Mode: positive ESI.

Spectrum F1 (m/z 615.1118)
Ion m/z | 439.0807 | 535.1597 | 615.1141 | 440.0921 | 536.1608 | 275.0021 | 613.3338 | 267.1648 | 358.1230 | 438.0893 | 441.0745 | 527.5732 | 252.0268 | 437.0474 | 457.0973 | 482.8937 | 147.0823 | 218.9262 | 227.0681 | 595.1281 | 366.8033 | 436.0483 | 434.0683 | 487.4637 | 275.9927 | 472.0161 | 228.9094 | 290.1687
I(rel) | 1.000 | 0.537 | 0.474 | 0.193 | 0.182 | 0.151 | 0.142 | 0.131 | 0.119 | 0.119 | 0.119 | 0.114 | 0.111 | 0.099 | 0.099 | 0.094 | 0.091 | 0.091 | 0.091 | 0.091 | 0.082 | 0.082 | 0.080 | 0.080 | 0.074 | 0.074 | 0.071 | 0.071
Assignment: Ion formula probably C30H24NaO13+. It comes off at 2.7 min.

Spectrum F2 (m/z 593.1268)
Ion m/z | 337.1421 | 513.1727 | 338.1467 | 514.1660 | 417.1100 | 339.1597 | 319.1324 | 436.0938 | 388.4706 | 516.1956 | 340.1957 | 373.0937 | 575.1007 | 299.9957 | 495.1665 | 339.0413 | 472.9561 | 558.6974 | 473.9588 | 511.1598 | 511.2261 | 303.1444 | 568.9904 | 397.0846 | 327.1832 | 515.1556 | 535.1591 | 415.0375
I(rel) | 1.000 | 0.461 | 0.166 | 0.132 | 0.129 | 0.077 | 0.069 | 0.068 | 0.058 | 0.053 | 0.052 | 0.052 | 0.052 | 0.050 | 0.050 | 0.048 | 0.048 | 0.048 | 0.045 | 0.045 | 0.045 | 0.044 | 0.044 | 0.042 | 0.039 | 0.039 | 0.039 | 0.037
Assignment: Ion formula probably C25H30NaO13S+. A better scan would help confirm this. It comes off at 2.7 min.

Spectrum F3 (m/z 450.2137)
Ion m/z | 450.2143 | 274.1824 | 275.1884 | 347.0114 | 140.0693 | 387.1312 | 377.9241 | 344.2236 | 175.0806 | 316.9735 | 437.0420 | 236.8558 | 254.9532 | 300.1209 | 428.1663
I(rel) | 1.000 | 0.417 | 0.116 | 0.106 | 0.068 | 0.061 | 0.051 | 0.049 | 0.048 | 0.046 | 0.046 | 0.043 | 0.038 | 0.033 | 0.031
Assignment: Likely formula C23H31NO8 ([M+H]+, ion C23H32NO8+). A better scan would help confirm this. It comes off at 2.2 min.
Possible structures for C23H31NO8 [M+H]+ (probability): C[N+]1([O-])CCC23CCCCC2C1Cc1ccc(OC2OC(C(=O)O)C(O)C(O)C2O)cc13 (in silico) 0.08; CN1CCC23CCCCC2C1C(O)c1ccc(OC2OC(C(=O)O)C(O)C(O)C2O)cc13 0.08; none of these 0.84

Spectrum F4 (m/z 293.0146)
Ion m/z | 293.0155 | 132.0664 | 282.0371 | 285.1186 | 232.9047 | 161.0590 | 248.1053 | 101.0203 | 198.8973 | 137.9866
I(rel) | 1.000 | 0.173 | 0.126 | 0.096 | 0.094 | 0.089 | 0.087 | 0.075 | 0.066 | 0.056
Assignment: Ion formula probably C9H10N4NaO2S2+. Another ion of the same compound would help confirm this. It comes off at 2.4 min.

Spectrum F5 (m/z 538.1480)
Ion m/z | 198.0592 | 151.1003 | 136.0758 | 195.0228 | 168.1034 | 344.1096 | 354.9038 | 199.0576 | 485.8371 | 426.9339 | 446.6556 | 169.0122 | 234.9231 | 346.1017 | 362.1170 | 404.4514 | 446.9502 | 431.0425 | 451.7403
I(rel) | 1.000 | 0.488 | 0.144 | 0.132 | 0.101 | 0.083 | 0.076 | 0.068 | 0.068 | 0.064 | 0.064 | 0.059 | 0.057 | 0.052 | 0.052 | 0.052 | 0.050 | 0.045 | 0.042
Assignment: Fragment formulas: 431.0425 C20H15O9S+, 168.1034 C9H14NO2+, 136.0758 C8H10NO+. Ion formula probably C23H28N3O10S+. It comes off at 2.2 min.

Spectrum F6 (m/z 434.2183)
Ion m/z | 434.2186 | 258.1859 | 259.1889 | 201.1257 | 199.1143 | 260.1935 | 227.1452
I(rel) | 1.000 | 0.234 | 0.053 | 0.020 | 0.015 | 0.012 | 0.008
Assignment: [M+H]+ of C23H31NO7; a weak lead is dextrorphan O-glucuronide, CN1CCC23CCCCC2C1Cc1ccc(OC2OC(C(=O)O)C(O)C(O)C2O)cc13 or something close to it. Class: Morphinans. It comes off at 2.1 min.
Possible structures for C23H31NO7 [M+H]+ (probability): dextrorphan O-glucuronide, CN1CCC23CCCCC2C1Cc1ccc(OC2OC(C(=O)O)C(O)C(O)C2O)cc13 0.68; C[N+]1(C2OC(C(=O)[O-])C(O)C(O)C2O)CCC23CCCCC2C1Cc1ccc(O)cc13 (in silico) 0.03; none of these 0.29

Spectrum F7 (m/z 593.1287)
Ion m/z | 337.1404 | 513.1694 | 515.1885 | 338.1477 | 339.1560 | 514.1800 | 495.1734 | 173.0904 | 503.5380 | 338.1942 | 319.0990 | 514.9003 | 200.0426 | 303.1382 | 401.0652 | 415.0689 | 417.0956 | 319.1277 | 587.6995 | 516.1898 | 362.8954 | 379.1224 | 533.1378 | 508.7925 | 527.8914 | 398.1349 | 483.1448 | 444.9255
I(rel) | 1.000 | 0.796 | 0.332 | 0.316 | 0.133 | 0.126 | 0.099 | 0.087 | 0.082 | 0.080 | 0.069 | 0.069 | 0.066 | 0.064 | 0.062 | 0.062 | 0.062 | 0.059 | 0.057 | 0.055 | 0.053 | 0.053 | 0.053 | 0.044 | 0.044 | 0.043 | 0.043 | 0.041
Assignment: Ion formula probably C25H30NaO13S+. It comes off at 2.7 min.

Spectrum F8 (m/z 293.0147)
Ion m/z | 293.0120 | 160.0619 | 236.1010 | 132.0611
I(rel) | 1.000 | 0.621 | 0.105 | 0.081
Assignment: [M+Na]+ of C9H10N4O2S2, probably sulfamethizole, Cc1nnc(NS(=O)(=O)c2ccc(N)cc2)s1. Class: Benzene and substituted derivatives. Another ion of the same compound would help confirm this. It comes off at 2.4 min.

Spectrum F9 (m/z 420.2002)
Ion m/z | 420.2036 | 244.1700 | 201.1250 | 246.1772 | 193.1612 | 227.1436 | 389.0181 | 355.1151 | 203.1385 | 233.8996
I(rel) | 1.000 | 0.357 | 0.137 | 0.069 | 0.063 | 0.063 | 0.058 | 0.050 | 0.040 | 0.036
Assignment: Peaks explained: 244.1700 C16H22NO+, 227.1436 C16H19O+. [M+H]+ of C22H29NO7; a weak lead is O=C(O)C1OC(Oc2ccc3c(c2)C24CCCCC2C(C3)NCC4)C(O)C(O)C1O or something close to it. It comes off at 2.1 min.

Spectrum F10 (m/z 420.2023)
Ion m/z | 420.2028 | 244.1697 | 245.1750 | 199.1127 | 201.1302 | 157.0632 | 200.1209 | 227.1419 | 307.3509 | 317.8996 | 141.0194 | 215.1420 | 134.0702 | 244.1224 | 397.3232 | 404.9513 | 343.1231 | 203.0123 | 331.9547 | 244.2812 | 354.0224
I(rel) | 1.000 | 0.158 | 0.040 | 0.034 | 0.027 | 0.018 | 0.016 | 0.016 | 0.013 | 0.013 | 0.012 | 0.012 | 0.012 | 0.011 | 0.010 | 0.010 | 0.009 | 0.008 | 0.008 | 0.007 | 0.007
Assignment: [M+H]+ of C22H29NO7; a weak lead is O=C(O)C1OC(Oc2ccc3c(c2)C24CCCCC2C(C3)NCC4)C(O)C(O)C1O or something close to it. It comes off at 2.1 min.
Possible structures for C22H29NO7 [M+H]+ (probability): O=C(O)C1OC(Oc2ccc3c(c2)C24CCCCC2C(C3)NCC4)C(O)C(O)C1O 0.63; O=C(O)C1OC(Oc2ccc3c(c2)C24CCNC(CC2)CC4CC3)C(O)C(O)C1O 0.04; none of these 0.33

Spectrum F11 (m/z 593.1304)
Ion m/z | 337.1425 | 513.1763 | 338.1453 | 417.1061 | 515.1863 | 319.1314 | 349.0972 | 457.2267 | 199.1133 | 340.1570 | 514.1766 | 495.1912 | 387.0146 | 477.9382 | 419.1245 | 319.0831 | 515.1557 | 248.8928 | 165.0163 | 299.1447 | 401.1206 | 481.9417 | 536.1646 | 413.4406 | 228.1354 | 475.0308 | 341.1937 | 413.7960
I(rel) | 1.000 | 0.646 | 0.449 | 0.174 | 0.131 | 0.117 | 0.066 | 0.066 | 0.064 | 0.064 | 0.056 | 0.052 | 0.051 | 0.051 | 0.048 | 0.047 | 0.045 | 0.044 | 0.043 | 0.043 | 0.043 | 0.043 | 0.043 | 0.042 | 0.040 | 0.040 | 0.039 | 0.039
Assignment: Fragments: 515.1557 C24H28NaO11+, 513.1763 C25H30NaO10+. Ion formula probably C25H30NaO13S+. It comes off at 2.7 min.

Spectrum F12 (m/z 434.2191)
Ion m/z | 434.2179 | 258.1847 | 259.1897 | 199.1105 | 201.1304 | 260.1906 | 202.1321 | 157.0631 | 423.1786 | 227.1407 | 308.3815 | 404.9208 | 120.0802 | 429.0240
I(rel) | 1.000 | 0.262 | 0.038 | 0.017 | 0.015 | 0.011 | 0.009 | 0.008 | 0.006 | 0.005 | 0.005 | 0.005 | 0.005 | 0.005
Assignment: [M+H]+ of C23H31NO7; a weak lead is dextrorphan O-glucuronide, CN1CCC23CCCCC2C1Cc1ccc(OC2OC(C(=O)O)C(O)C(O)C2O)cc13 or something close to it. Class: Morphinans. It comes off at 2.2 min.
Possible structures for C23H31NO7 [M+H]+ (probability): dextrorphan O-glucuronide, CN1CCC23CCCCC2C1Cc1ccc(OC2OC(C(=O)O)C(O)C(O)C2O)cc13 0.67; C[N+]1(C2OC(C(=O)[O-])C(O)C(O)C2O)CCC23CCCCC2C1Cc1ccc(O)cc13 (in silico) 0.03; none of these 0.30

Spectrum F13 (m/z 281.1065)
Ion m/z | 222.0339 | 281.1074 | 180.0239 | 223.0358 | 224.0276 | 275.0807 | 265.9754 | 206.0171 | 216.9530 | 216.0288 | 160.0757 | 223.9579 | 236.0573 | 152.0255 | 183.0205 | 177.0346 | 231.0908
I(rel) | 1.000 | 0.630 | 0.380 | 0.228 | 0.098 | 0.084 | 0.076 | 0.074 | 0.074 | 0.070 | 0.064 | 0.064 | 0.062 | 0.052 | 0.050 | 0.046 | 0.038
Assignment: Ion formula probably C14H18ClN2O2+. It comes off at 2.5 min.

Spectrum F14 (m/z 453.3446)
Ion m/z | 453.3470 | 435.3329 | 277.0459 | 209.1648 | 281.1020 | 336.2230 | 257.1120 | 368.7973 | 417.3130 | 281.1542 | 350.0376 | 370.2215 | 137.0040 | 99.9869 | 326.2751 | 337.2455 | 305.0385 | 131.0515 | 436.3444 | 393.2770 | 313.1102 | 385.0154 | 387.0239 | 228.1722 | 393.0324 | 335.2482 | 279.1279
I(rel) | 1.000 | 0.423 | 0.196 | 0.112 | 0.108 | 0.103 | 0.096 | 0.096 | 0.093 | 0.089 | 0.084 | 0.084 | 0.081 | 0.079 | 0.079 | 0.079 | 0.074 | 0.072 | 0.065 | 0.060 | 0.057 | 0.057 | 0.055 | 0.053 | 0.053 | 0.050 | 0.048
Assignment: Composition C24H45N4O4+; not identified further. A better scan would help confirm this. It comes off at 2.7 min.

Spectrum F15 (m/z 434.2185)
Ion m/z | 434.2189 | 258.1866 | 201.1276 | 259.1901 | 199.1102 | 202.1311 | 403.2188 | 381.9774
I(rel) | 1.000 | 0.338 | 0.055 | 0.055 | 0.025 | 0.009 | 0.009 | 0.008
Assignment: [M+H]+ of C23H31NO7; a weak lead is dextrorphan O-glucuronide, CN1CCC23CCCCC2C1Cc1ccc(OC2OC(C(=O)O)C(O)C(O)C2O)cc13 or something close to it. Class: Morphinans. It comes off at 2.1 min.
Possible structures for C23H31NO7 [M+H]+ (probability): dextrorphan O-glucuronide, CN1CCC23CCCCC2C1Cc1ccc(OC2OC(C(=O)O)C(O)C(O)C2O)cc13 0.68; C[N+]1(C2OC(C(=O)[O-])C(O)C(O)C2O)CCC23CCCCC2C1Cc1ccc(O)cc13 (in silico) 0.03; none of these 0.29

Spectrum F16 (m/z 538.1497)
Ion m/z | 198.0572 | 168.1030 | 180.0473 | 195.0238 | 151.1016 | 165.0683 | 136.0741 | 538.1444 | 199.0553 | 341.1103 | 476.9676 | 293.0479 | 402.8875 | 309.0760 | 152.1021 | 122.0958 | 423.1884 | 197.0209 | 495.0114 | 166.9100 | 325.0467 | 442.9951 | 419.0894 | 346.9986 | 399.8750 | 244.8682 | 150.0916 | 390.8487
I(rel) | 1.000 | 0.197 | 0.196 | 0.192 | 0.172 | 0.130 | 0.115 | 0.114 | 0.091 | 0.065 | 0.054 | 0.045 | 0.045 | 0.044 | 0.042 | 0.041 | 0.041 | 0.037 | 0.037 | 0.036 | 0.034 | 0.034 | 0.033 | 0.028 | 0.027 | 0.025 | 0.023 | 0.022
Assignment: Ion formula probably C23H28N3O10S+. It comes off at 2.2 min.

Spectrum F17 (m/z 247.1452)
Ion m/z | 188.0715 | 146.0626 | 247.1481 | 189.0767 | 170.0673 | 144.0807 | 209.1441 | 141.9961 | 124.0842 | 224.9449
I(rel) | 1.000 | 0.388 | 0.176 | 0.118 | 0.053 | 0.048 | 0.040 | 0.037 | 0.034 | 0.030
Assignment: Composition C14H19N2O2+; not identified further. A better scan would help confirm this. It comes off at 1.9 min.

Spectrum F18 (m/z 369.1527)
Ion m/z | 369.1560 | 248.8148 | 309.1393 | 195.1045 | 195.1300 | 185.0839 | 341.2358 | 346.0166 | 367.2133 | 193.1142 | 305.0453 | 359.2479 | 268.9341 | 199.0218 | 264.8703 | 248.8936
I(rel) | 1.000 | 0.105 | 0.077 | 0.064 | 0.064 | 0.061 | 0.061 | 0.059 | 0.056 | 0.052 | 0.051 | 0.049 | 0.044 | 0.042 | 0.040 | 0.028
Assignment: Ion formula probably C16H26NaO8+. A better scan would help confirm this. It comes off at 2.8 min.

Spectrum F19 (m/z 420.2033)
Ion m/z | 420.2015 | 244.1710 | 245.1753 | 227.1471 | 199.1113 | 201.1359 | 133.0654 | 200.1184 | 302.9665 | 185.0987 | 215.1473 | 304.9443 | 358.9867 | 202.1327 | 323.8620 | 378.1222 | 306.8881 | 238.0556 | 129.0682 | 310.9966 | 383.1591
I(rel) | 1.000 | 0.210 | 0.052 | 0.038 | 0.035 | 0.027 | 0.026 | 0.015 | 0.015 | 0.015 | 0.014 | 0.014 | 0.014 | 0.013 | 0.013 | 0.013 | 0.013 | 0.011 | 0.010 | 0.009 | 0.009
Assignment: [M+H]+ of C22H29NO7; a weak lead is O=C(O)C1OC(Oc2ccc3c(c2)C24CCCCC2C(C3)NCC4)C(O)C(O)C1O or something close to it. It comes off at 2.1 min.
Possible structures for C22H29NO7 [M+H]+ (probability): O=C(O)C1OC(Oc2ccc3c(c2)C24CCCCC2C(C3)NCC4)C(O)C(O)C1O 0.59; none of these 0.41

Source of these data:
Organism: Homo sapiens
Instrument: maXis
Preparation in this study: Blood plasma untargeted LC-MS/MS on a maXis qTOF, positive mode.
Sample: method: LC-MS/MS positive mode maXis; material: blood plasma; treatment: probe drugs (omeprazole, dextromethorphan, caffeine, midazolam); clinical group: after antibiotics; time: 240 min after dosing
Study: INN - Drug Metabolism Blood
